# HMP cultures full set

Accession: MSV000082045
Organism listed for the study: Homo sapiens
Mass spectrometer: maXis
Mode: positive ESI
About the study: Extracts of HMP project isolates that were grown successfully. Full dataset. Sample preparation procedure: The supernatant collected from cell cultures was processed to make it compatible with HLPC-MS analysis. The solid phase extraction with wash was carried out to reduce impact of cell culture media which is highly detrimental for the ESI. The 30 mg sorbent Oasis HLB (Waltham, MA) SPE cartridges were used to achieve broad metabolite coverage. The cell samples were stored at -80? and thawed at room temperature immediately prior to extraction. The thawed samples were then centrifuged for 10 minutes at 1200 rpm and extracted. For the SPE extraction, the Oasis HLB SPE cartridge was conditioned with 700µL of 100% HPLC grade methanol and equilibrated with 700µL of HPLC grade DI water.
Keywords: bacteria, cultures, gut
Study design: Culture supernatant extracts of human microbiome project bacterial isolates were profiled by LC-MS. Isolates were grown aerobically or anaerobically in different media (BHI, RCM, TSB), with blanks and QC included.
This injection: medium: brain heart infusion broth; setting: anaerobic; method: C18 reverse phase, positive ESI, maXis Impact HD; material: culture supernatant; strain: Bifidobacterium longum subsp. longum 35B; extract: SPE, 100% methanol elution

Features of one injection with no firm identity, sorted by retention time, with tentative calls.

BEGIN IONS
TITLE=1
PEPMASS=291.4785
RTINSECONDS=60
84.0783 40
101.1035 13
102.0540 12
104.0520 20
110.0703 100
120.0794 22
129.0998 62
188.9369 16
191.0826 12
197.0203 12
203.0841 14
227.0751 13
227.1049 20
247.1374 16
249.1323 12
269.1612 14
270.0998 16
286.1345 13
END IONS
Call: No confident formula. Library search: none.

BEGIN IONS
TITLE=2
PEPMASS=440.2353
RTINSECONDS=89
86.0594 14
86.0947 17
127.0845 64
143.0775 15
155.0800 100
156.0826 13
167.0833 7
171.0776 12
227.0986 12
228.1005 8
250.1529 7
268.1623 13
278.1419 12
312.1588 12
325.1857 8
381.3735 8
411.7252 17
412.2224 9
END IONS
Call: Fragments with one fitting formula: 86.0594 C4H8NO+. No confident formula. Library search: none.

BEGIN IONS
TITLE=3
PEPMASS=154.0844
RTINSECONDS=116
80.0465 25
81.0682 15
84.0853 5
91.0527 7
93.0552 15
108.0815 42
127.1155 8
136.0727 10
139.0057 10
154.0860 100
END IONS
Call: Precursor loses H2O to 136.0727. No confident formula. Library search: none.

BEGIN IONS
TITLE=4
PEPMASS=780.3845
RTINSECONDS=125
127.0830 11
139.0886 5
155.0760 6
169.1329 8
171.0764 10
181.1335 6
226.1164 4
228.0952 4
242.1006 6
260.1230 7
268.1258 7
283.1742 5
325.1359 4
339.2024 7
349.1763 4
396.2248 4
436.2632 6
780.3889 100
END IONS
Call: Ion C34H54N9O12+, likely [M+H]+ of C34H53N9O12; structure open. A better scan would help confirm this.
Peak assignments: m/z 780.3889 C34H54N9O12+ precursor | m/z 181.1335 C10H17N2O+ | m/z 171.0764 C7H11N2O3+ | m/z 169.1329 C9H17N2O+
